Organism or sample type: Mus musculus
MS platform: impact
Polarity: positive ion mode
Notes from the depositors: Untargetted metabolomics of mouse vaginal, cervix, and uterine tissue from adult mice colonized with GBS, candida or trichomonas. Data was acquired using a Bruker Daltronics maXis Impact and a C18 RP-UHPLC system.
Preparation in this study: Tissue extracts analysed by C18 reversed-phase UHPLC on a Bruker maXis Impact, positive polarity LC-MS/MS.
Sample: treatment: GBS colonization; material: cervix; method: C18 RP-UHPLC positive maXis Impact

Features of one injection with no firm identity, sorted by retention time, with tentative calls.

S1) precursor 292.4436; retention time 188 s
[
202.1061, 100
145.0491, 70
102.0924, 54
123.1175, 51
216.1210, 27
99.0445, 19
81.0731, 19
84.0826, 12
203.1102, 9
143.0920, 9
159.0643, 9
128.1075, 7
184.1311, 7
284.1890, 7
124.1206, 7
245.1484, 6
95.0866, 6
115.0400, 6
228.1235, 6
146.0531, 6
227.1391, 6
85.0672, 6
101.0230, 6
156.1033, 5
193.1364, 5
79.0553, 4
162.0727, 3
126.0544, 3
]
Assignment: Not annotated.

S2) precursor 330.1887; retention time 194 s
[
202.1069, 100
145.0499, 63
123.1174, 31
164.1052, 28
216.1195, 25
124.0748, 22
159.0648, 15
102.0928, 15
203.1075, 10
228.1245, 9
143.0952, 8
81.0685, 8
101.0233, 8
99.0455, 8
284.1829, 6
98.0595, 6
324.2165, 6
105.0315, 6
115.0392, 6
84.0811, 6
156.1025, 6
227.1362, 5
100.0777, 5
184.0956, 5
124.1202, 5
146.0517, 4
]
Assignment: Fragments with one fitting formula: 123.1174 C9H15+, 115.0392 C5H7O3+, 101.0233 C4H5O3+, 84.0811 C5H10N+.

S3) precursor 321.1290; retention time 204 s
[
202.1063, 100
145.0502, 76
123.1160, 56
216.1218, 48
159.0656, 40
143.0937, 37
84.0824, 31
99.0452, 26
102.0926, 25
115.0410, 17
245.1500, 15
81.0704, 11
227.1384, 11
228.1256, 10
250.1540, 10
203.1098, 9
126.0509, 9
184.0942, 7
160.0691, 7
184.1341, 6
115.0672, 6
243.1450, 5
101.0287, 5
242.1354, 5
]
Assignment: Fragments with one fitting formula: 123.1160 C9H15+, 81.0704 C6H9+.

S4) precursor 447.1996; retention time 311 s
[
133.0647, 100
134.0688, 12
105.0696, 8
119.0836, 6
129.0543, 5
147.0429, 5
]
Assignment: Ion C24H31O8+, likely [M+H]+ of C24H30O8; structure open. Class: Benzene and substituted derivatives.
Assigned peaks: 105.0696: C8H9+; 129.0543: C6H9O3+; 133.0647: C9H9O+

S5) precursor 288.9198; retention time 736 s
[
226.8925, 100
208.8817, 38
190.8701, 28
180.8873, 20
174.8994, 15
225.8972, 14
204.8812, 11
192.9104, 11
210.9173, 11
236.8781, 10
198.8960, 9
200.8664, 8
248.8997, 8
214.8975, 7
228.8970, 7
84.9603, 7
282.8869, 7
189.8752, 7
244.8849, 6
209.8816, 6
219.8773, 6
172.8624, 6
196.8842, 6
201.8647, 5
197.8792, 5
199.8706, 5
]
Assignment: Reads as inorganic or metal-containing ion.
